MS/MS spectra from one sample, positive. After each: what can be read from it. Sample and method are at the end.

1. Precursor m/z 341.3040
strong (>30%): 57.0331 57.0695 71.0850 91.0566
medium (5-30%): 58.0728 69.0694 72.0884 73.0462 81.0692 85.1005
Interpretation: Probably MG 18:0, C21H42O4, as [M+H-H2O]+. Observed at 16.6 min.
Annotated peaks: 57.0331 = C3H5O+; 57.0695 = C4H9+; 69.0694 = C5H9+; 71.0850 = C5H11+; 81.0692 = C6H9+; 85.1005 = C6H13+

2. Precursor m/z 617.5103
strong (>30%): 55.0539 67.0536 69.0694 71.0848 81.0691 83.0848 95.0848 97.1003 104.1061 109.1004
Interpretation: Tentative composition C39H69O5+. This scan alone may not settle the call. Observed at 16.6 min.
Annotated peaks: 55.0539 = C4H7+; 67.0536 = C5H7+; 69.0694 = C5H9+; 71.0848 = C5H11+; 81.0691 = C6H9+; 83.0848 = C6H11+; 95.0848 = C7H11+; 97.1003 = C7H13+; 109.1004 = C8H13+

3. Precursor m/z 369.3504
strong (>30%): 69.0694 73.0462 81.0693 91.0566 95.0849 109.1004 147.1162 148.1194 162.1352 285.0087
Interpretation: Composition C27H45+; not identified further. This scan alone may not settle the call. Observed at 16.6 min.
Chance of each structure: Cholesterol, CC(C)CCCC(C)C1CCC2C3CC=C4CC(O)CCC4(C)C3CCC12C as [M+H-H2O]+: 9%; 9,10-seco-5,7,10(19)-cholestatriene, C=C1CCCCC1=CC=C1CCCC2(C)C1CCC2C(C)CCCC(C)C as [M+H]+: 5%; Cholestan-3-One, CC(C)CCCC(C)C1CCC2C3CCC4CC(=O)CCC4(C)C3CCC12C as [M+H-H2O]+: 4%; not listed: 82%
Annotated peaks: 69.0694 = C5H9+; 81.0693 = C6H9+; 95.0849 = C7H11+; 109.1004 = C8H13+; 147.1162 = C11H15+

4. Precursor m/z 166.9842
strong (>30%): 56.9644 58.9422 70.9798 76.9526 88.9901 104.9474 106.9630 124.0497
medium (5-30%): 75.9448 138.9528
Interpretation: Likely inorganic or metal-containing ion. Observed at 16.7 min.

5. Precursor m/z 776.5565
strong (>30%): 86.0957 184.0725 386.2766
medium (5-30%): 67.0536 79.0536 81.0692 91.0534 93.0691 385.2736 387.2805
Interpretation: Tentative composition C45H79NO7P+. Class: Glycerophospholipids. Observed at 16.7 min.
Annotated peaks: 67.0536 = C5H7+; 79.0536 = C6H7+; 81.0692 = C6H9+; 86.0957 = C5H12N+; 91.0534 = C7H7+; 93.0691 = C7H9+; 184.0725 = C5H15NO4P+; 385.2736 = C28H35N+•

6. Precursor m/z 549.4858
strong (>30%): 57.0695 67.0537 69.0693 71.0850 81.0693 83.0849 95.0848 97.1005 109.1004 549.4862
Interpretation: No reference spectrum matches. No formula scored well. Fragments with one fitting formula: 109.1004 C8H13+, 97.1005 C7H13+, 95.0848 C7H11+, 83.0849 C6H11+, 81.0693 C6H9+, 71.0850 C5H11+, 69.0693 C5H9+, 67.0537 C5H7+, 57.0695 C4H9+. Observed at 16.7 min.

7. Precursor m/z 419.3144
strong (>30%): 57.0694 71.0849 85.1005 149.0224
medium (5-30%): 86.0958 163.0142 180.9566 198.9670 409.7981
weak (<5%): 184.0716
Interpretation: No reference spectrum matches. No formula scored well. Fragments with one fitting formula: 86.0958 C5H12N+, 85.1005 C6H13+, 71.0849 C5H11+, 57.0694 C4H9+. Observed at 16.7 min.

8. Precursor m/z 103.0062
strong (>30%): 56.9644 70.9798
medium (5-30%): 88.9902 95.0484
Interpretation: Likely calcium adduct ion: CaC2H7O2+. Observed at 16.8 min.

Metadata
Source: Homo sapiens
Mass spectrometer: Orbitrap Fusion Lumos
This injection: material: plasma (NIST RM 8231 suite); extract: cold ethanol protein precipitation; group: suite 2 material C; method: C18 HSS T3, positive mode
Study: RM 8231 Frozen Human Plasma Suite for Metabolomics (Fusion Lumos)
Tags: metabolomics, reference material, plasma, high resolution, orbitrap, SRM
